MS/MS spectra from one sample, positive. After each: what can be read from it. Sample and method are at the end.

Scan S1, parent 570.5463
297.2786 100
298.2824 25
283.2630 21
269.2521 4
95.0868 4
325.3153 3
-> Main product ions: 297.2786 C19H37O2+, 283.2630 C18H35O2+. Ion formula probably C35H72NO4+. (p = 0.87). Elutes at 439 s.

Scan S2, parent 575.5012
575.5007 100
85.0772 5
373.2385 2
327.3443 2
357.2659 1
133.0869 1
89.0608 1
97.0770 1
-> Ion formula probably C35H68NaO4+. This ion alone may not settle the call. Elutes at 441 s.

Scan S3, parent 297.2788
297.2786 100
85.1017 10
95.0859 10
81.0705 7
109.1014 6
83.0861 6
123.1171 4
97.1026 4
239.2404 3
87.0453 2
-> Assigned ions: 95.0859 C7H11+, 85.1017 C6H13+, 81.0705 C6H9+. Likely formula C19H36O2 ([M+H]+, ion C19H37O2+). (p = 0.79). Elutes at 447 s.

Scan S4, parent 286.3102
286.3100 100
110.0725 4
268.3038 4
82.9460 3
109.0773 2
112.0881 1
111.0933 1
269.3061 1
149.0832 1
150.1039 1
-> Ion formula probably C18H40NO+. Elutes at 456 s.

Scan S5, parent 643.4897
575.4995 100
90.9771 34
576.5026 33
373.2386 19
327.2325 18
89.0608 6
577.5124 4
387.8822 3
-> Ion formula probably C38H68NaO6+. Elutes at 460 s.

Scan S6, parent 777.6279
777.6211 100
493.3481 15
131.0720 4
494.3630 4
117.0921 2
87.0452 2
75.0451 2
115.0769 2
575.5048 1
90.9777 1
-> Fragments with one fitting formula: 117.0921 C6H13O2+, 87.0452 C4H7O2+, 75.0451 C3H7O2+. Elutes at 462 s.

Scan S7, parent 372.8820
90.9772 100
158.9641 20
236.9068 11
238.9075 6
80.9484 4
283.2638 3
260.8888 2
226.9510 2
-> Likely inorganic or metal-containing ion. (p = 0.80). Elutes at 467 s.

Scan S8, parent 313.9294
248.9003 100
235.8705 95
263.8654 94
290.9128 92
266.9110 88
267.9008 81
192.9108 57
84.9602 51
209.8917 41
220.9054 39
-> Likely inorganic or metal-containing ion. (p = 0.80). Elutes at 470 s.

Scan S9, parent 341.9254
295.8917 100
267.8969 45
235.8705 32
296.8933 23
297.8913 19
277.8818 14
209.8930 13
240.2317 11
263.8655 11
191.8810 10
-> Likely inorganic or metal-containing ion. (p = 0.80). Elutes at 470 s.

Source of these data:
Source: Homo sapiens
Mass spectrometer: Q Exactive
Preparation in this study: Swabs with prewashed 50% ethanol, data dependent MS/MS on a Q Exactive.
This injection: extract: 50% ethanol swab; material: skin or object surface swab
Dataset: MS Group 4 Person 4.1 through 4.4
MassIVE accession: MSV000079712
